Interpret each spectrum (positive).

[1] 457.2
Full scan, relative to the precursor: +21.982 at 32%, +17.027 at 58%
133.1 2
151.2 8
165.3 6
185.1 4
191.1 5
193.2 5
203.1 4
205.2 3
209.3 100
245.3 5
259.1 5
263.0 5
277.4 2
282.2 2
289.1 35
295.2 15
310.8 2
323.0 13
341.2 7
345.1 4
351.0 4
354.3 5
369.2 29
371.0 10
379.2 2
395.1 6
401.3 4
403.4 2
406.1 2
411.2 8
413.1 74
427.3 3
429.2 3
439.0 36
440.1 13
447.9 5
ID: Tentative composition C22H33O10+. The call may need more than this one scan. Observed at 23.0 min. CE 35.

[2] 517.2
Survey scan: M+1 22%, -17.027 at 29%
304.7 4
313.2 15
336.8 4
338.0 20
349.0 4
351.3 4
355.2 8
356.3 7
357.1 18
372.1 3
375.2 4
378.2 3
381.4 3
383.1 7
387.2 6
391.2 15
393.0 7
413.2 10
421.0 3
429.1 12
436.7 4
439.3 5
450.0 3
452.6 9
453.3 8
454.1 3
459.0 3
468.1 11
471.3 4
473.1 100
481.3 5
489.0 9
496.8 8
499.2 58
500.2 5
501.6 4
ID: Tentative composition C22H33N2O12+. The call may need more than this one scan. Observed at 20.9 min. CE 35.

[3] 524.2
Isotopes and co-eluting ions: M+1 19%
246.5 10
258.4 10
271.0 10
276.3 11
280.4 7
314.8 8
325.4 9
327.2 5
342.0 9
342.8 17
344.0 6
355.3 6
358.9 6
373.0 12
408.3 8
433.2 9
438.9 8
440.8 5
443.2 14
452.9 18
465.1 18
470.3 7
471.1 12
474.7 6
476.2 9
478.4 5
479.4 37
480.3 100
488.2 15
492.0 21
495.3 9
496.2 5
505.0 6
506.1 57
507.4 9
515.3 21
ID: Tentative composition C24H30NO12+. The call may need more than this one scan. Observed at 21.3 min. CE 35.

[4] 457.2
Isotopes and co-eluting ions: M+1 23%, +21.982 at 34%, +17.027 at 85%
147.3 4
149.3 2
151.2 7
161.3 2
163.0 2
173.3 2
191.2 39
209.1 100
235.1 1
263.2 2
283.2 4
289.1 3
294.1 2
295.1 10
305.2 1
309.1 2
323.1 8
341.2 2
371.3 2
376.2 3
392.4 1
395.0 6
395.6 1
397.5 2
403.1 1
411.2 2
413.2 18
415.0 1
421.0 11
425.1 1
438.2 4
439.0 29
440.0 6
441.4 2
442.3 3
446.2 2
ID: Tentative composition C22H33O10+. The call may need more than this one scan. Observed at 23.3 min. CE 35.

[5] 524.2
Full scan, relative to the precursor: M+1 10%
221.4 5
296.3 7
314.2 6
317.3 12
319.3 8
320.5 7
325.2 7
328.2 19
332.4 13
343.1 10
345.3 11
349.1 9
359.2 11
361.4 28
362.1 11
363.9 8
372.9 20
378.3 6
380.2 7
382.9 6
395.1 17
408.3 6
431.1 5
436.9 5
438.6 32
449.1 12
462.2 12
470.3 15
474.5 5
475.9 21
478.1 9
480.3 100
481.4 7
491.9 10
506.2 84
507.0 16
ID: Tentative composition C24H30NO12+. The call may need more than this one scan. Observed at 21.4 min. CE 35.

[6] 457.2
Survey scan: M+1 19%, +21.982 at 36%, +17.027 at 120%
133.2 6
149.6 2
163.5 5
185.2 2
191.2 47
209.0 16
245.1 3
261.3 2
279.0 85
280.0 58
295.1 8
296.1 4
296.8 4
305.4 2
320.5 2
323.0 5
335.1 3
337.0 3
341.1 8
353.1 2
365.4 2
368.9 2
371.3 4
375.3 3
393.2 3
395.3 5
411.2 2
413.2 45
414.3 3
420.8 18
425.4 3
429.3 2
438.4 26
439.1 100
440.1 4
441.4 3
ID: Tentative composition C22H33O10+. The call may need more than this one scan. Observed at 23.4 min. CE 35.

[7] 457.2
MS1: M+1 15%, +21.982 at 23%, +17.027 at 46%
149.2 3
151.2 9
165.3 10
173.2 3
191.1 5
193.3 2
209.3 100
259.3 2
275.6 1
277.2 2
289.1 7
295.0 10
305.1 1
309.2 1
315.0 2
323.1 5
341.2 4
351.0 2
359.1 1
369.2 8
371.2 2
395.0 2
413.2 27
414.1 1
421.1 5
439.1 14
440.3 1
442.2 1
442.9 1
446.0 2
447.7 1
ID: Tentative composition C22H33O10+. The call may need more than this one scan. Observed at 23.0 min. CE 35.

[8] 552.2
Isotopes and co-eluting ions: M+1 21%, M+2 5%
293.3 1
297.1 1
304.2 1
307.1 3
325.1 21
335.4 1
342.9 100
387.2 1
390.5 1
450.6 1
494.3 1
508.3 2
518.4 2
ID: Tentative composition C26H34NO12+. The call may need more than this one scan. Observed at 20.9 min. CE 35.

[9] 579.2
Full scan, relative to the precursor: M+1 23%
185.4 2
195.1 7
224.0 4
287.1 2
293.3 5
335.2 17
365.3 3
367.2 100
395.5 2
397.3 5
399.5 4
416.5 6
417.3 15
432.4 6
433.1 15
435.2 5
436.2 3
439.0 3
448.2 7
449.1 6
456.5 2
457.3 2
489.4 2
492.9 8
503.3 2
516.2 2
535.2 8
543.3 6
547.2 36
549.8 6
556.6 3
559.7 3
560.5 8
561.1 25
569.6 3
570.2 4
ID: Tentative composition C27H31O14+. The call may need more than this one scan. Observed at 20.7 min. CE 35.

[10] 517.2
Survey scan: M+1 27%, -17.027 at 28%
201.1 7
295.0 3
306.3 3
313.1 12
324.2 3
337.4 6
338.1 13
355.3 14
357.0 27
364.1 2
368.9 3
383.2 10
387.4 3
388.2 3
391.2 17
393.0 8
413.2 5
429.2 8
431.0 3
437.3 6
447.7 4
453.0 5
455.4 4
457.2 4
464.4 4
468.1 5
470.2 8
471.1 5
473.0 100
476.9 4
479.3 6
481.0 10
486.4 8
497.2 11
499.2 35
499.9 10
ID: Tentative composition C22H33N2O12+. The call may need more than this one scan. Observed at 21.0 min. CE 35.

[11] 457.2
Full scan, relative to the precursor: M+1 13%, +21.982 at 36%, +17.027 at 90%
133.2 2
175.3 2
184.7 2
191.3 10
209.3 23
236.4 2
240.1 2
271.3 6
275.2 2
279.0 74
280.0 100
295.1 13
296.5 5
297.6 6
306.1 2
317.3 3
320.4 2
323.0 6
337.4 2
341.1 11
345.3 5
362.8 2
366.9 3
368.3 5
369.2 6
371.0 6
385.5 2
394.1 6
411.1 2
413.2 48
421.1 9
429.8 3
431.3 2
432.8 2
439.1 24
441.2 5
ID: Tentative composition C22H33O10+. The call may need more than this one scan. Observed at 23.5 min. CE 35.

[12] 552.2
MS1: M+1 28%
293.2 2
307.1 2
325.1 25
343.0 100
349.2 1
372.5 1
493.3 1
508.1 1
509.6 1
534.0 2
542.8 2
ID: Tentative composition C26H34NO12+. The call may need more than this one scan. Observed at 21.0 min. CE 35.

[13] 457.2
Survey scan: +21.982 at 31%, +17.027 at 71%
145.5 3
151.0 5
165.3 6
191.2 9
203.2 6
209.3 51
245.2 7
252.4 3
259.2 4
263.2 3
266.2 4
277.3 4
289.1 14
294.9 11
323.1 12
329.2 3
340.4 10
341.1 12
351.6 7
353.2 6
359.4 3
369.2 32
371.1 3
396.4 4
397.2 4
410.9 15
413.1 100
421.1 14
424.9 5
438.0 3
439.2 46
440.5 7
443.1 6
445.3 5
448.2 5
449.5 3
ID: Tentative composition C22H33O10+. The call may need more than this one scan. Observed at 23.1 min. CE 35.

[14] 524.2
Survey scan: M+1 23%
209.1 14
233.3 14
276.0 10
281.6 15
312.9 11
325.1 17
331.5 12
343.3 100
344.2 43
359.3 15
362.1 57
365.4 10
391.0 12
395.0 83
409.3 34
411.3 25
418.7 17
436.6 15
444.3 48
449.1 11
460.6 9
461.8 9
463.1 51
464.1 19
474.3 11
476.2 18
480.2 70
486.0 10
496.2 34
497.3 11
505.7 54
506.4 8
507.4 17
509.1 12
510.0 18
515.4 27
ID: Tentative composition C24H30NO12+. The call may need more than this one scan. Observed at 21.9 min. CE 35.

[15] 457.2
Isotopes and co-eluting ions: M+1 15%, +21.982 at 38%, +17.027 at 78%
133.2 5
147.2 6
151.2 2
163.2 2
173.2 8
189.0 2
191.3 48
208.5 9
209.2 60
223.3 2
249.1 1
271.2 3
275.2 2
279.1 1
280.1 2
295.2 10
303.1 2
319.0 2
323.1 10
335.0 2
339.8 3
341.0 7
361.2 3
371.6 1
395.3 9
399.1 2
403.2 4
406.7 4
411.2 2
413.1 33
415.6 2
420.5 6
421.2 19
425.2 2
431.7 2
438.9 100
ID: Tentative composition C22H33O10+. The call may need more than this one scan. Observed at 23.4 min. CE 35.

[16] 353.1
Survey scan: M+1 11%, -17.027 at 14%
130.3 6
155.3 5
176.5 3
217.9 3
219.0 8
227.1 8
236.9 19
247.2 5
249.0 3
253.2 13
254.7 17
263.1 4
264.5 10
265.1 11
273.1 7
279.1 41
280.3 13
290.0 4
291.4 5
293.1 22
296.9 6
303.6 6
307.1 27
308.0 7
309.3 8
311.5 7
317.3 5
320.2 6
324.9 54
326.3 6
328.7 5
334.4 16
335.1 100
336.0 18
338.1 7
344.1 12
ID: Tentative composition C16H21N2O7+. The call may need more than this one scan. Observed at 22.1 min. CE 35.

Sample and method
Source given for the study: Arabidopsis thaliana
MS platform: LTQ-FT (Thermo Fisher Scientific)
Sample: organism: Arabidopsis thaliana; genotype: wild-type; isolate: KDRI2022_SE20_AT0001; tissue: leaf
Project: Arabidopsis thaliana leaf metabolite analysis for a software test
